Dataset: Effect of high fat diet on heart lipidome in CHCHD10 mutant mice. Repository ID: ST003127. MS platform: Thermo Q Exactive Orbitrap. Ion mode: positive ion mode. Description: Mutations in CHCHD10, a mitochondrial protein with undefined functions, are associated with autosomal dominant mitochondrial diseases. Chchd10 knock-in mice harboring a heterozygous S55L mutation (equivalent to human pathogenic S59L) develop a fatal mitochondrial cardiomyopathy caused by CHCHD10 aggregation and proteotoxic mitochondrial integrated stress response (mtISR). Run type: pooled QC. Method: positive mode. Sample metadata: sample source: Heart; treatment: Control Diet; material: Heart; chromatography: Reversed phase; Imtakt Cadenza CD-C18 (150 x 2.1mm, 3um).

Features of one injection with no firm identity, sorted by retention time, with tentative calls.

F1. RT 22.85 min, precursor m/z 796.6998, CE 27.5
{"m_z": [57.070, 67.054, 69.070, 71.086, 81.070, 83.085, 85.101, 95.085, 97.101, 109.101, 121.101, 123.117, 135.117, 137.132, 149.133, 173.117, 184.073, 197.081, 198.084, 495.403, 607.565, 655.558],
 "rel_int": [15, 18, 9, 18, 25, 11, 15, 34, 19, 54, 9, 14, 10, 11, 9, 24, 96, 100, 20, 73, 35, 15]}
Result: Low-mass fragments fit 173.117 C9H17O3+, 149.133 C11H17+, 137.132 C10H17+, 135.117 C10H15+, 123.117 C9H15+, 121.101 C9H13+, 109.101 C8H13+, 97.101 C7H13+, 95.085 C7H11+, 85.101 C6H13+, 83.085 C6H11+, 81.070 C6H9+, 71.086 C5H11+, 69.070 C5H9+, 67.054 C5H7+, 57.070 C4H9+.

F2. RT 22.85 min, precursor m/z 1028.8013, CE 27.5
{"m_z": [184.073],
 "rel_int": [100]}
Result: Probably PC 54:7, C62H110NO8P, as [M+H]+.

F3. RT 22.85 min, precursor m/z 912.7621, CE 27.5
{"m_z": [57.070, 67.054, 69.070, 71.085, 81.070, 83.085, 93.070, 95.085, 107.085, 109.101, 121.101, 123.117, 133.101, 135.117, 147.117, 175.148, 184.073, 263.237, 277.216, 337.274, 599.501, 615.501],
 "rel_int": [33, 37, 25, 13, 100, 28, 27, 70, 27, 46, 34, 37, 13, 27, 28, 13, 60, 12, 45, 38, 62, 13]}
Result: Low-mass fragments fit 147.117 C11H15+, 135.117 C10H15+, 133.101 C10H13+, 123.117 C9H15+, 121.101 C9H13+, 109.101 C8H13+, 107.085 C8H11+, 95.085 C7H11+, 93.070 C7H9+, 83.085 C6H11+, 81.070 C6H9+, 71.085 C5H11+, 69.070 C5H9+, 67.054 C5H7+, 57.070 C4H9+.

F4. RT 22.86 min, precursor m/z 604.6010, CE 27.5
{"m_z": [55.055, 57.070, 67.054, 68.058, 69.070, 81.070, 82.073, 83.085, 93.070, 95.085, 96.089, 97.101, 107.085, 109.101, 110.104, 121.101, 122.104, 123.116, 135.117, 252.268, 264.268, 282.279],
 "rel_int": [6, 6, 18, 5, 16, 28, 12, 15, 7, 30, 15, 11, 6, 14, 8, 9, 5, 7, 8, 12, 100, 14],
 "assignment": ["C4H7+", "C4H9+", "C5H7+", "", "C5H9+", "C6H9+", "", "C6H11+", "C7H9+", "C7H11+", "", "C7H13+", "C8H11+", "C8H13+", "", "C9H13+", "", "C9H15+", "C10H15+", "C17H34N+", "C18H34N+", "C18H36NO+"]}
Result: Ion formula probably C40H78NO2+. The spectrum may be mixed.

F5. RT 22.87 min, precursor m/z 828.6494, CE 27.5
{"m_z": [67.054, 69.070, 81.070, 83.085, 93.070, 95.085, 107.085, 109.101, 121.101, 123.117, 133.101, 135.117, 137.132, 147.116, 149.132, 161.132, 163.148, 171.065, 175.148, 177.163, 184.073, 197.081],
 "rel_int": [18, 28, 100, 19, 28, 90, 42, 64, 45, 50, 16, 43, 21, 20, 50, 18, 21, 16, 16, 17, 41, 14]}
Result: Low-mass fragments fit 163.148 C12H19+, 161.132 C12H17+, 149.132 C11H17+, 147.116 C11H15+, 137.132 C10H17+, 135.117 C10H15+, 133.101 C10H13+, 123.117 C9H15+, 121.101 C9H13+, 109.101 C8H13+, 107.085 C8H11+, 95.085 C7H11+, 93.070 C7H9+, 83.085 C6H11+, 81.070 C6H9+, 69.070 C5H9+, 67.054 C5H7+.

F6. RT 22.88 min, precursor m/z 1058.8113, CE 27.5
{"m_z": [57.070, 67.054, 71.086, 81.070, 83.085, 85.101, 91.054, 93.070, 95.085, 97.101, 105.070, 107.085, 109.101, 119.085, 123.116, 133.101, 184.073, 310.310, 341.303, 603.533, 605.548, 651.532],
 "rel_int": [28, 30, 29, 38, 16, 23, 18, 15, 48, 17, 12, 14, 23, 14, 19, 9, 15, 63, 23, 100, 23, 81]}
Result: Low-mass fragments fit 133.101 C10H13+, 123.116 C9H15+, 119.085 C9H11+, 109.101 C8H13+, 107.085 C8H11+, 105.070 C8H9+, 97.101 C7H13+, 95.085 C7H11+, 93.070 C7H9+, 91.054 C7H7+, 85.101 C6H13+, 83.085 C6H11+, 81.070 C6H9+, 71.086 C5H11+, 67.054 C5H7+, 57.070 C4H9+. Commonly read as 91.054 (benzyl or tropylium), though other structures fit.

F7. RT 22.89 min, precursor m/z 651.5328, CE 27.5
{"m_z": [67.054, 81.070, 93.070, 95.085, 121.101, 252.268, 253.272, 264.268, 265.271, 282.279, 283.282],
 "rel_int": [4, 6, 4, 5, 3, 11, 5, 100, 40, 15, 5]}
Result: Ion formula probably C43H71O4+. The call may need more than this one scan. Much of the strong signal is not assigned to this ion. The spectrum may be mixed.

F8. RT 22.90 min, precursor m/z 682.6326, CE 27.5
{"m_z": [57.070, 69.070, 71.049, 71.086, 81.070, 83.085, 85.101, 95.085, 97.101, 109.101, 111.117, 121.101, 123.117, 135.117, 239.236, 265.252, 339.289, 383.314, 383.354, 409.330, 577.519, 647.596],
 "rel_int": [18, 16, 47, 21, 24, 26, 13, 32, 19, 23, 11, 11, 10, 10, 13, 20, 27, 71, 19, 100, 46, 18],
 "assignment": ["C4H9+", "C5H9+", "C4H7O+", "C5H11+", "C6H9+", "C6H11+", "C6H13+", "C7H11+", "C7H13+", "C8H13+", "C8H15+", "C9H13+", "C9H15+", "C10H15+", "C16H31O+", "C18H33O+", "C21H39O3+", "C23H43O4+", "", "", "", "C42H79O4+ (H2O + NH3 lost)"]}
Result: Ion formula probably C42H84NO5+. The spectrum may be mixed.

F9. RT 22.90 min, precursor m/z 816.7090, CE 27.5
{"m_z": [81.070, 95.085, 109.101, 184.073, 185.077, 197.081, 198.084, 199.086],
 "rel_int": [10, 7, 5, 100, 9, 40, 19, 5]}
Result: Low-mass fragments fit 95.085 C7H11+, 81.070 C6H9+.

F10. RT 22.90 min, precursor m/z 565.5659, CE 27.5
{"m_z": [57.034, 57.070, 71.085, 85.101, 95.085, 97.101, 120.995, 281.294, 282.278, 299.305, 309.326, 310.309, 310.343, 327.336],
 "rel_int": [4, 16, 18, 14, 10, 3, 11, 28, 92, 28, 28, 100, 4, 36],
 "assignment": ["C3H5O+", "C4H9+", "C5H11+", "C6H13+", "C7H11+", "", "", "C18H37N2+", "C18H36NO+", "C18H39N2O+", "C20H41N2+", "C20H40NO+", "", "C20H43N2O+"]}
Result: [M+H]+ of C36H72N2O2; probably N-[2-(hexadecanoylamino)ethyl]octadecanamide, CCCCCCCCCCCCCCCCCC(=O)NCCNC(=O)CCCCCCCCCCCCCCC or a near isomer.
Possible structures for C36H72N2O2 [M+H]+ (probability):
N-[2-(hexadecanoylamino)ethyl]octadecanamide, CCCCCCCCCCCCCCCCCC(=O)NCCNC(=O)CCCCCCCCCCCCCCC 71%
other 29%

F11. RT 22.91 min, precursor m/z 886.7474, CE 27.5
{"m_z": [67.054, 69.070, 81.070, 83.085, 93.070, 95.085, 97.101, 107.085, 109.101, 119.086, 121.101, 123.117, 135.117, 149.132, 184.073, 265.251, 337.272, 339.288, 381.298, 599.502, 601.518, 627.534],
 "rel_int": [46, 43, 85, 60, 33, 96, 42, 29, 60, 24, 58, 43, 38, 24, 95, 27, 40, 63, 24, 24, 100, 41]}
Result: Low-mass fragments fit 149.132 C11H17+, 135.117 C10H15+, 123.117 C9H15+, 121.101 C9H13+, 119.086 C9H11+, 109.101 C8H13+, 107.085 C8H11+, 97.101 C7H13+, 95.085 C7H11+, 93.070 C7H9+, 83.085 C6H11+, 81.070 C6H9+, 69.070 C5H9+, 67.054 C5H7+.

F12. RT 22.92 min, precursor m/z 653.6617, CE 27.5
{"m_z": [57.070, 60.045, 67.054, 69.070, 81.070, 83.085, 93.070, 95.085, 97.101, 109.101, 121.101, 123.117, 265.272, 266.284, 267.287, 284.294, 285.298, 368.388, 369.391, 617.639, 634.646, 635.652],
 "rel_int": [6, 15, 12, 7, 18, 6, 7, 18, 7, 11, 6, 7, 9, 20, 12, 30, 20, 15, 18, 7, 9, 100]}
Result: Mass differences fit H2O to 635.652. Low-mass fragments fit 123.117 C9H15+, 121.101 C9H13+, 109.101 C8H13+, 97.101 C7H13+, 95.085 C7H11+, 93.070 C7H9+, 83.085 C6H11+, 81.070 C6H9+, 69.070 C5H9+, 67.054 C5H7+, 60.045 C2H6NO+, 57.070 C4H9+.

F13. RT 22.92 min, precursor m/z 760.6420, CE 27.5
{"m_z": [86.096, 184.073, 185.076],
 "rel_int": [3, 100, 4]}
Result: [M+H]+ of SM 38:1;O2, C43H87N2O6P. What was isolated is the M+1 isotope of that ion. The spectrum may be mixed.

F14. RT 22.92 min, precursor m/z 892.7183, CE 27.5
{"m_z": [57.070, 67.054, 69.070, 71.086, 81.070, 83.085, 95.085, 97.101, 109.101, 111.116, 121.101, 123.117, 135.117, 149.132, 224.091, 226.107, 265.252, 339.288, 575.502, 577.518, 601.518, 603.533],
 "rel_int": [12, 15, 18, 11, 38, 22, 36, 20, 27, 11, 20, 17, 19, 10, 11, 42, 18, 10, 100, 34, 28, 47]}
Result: Low-mass fragments fit 149.132 C11H17+, 135.117 C10H15+, 123.117 C9H15+, 121.101 C9H13+, 111.116 C8H15+, 109.101 C8H13+, 97.101 C7H13+, 95.085 C7H11+, 83.085 C6H11+, 81.070 C6H9+, 71.086 C5H11+, 69.070 C5H9+, 67.054 C5H7+, 57.070 C4H9+. The spectrum may be mixed.

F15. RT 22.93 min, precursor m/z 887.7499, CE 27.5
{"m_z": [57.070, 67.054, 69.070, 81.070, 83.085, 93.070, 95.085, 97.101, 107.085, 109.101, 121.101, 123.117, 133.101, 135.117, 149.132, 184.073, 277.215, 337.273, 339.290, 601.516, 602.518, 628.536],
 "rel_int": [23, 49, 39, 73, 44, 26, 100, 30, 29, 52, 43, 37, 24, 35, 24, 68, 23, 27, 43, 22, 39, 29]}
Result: Low-mass fragments fit 149.132 C11H17+, 135.117 C10H15+, 133.101 C10H13+, 123.117 C9H15+, 121.101 C9H13+, 109.101 C8H13+, 107.085 C8H11+, 97.101 C7H13+, 95.085 C7H11+, 93.070 C7H9+, 83.085 C6H11+, 81.070 C6H9+, 69.070 C5H9+, 67.054 C5H7+, 57.070 C4H9+.

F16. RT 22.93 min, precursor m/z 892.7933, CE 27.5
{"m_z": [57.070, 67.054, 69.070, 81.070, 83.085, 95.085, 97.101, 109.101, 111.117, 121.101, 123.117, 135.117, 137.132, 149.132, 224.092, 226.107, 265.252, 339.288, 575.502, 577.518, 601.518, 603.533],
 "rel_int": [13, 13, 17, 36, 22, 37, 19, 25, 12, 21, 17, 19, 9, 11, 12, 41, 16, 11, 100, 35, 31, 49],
 "assignment": ["C4H9+", "C5H7+", "C5H9+", "C6H9+", "C6H11+", "C7H11+", "C7H13+", "C8H13+", "C8H15+", "C9H13+", "C9H15+", "C10H15+", "C10H17+", "C11H17+", "C11H14NO4+", "C11H16NO4+", "C18H33O+", "C21H39O3+", "C37H67O4+", "C37H69O4+", "", "C39H71O4+"]}
Result: Ion formula probably C55H106NO7+. Likely class: Glycerolipids.

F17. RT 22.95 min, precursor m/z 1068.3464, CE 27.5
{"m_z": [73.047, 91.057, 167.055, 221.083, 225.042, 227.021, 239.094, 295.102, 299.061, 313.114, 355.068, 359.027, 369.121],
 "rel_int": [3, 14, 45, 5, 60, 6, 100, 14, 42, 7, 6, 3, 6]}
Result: Likely siloxane background ion.

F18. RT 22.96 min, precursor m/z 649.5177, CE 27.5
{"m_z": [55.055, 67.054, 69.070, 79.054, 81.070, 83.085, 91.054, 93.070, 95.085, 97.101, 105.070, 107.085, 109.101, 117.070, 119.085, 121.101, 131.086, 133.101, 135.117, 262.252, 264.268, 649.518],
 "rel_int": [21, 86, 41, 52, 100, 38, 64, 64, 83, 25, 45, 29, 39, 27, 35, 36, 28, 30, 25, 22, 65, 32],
 "assignment": ["C4H7+", "C5H7+", "C5H9+", "C6H7+", "C6H9+", "C6H11+", "C7H7+", "C7H9+", "C7H11+", "C7H13+", "C8H9+", "C8H11+", "C8H13+", "C9H9+", "C9H11+", "C9H13+", "C10H11+", "C10H13+", "C10H15+", "", "", "C43H69O4+ precursor"]}
Result: Likely formula C43H70O5 ([M+H-H2O]+, ion C43H69O4+). Likely class: Glycerolipids.

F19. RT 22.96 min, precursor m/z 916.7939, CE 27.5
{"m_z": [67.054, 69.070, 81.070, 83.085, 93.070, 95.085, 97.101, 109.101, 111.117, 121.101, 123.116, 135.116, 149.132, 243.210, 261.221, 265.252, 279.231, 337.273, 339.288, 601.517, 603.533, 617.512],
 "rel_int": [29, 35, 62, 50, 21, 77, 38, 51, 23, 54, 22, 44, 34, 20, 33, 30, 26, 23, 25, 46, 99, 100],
 "assignment": ["C5H7+", "C5H9+", "C6H9+", "C6H11+", "C7H9+", "C7H11+", "C7H13+", "C8H13+", "C8H15+", "C9H13+", "C9H15+", "C10H15+", "C11H17+", "C18H27+", "C18H29O+", "C18H33O+", "C18H31O2+", "C21H37O3+", "C21H39O3+", "C39H69O4+", "C39H71O4+", "C39H69O5+"]}
Result: Ion formula probably C57H106NO7+.

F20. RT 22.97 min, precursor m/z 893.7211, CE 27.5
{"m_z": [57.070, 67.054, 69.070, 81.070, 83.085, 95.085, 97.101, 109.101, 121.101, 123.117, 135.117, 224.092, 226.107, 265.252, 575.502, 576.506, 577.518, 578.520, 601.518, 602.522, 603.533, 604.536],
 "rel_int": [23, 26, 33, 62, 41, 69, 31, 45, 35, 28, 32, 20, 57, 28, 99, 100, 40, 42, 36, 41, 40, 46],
 "assignment": ["C4H9+", "C5H7+", "C5H9+", "C6H9+", "C6H11+", "C7H11+", "C7H13+", "C8H13+", "C9H13+", "C9H15+", "C10H15+", "", "", "C18H33O+", "", "", "", "", "", "", "", ""]}
Result: Ion formula probably C55H98NaO7+. The spectrum may be mixed.

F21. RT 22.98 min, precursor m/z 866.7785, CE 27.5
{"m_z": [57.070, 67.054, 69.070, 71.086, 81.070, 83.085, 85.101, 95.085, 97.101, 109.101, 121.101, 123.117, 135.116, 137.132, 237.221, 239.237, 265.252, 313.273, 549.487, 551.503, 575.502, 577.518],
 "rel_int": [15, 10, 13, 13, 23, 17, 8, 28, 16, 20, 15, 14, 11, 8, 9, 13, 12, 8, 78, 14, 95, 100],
 "assignment": ["C4H9+", "C5H7+", "C5H9+", "C5H11+", "C6H9+", "C6H11+", "C6H13+", "C7H11+", "C7H13+", "C8H13+", "C9H13+", "C9H15+", "C10H15+", "C10H17+", "C16H29O+", "C16H31O+", "C18H33O+", "C19H37O3+", "C35H65O4+", "C35H67O4+", "", "C37H69O4+"]}
Result: Ion formula probably C53H104NO7+.

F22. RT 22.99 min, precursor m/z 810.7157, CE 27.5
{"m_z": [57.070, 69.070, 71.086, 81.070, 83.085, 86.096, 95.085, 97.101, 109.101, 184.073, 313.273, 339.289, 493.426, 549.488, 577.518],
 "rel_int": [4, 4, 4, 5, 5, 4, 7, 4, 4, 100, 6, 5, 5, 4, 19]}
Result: Low-mass fragments fit 95.085 C7H11+, 81.070 C6H9+. The spectrum may be mixed.
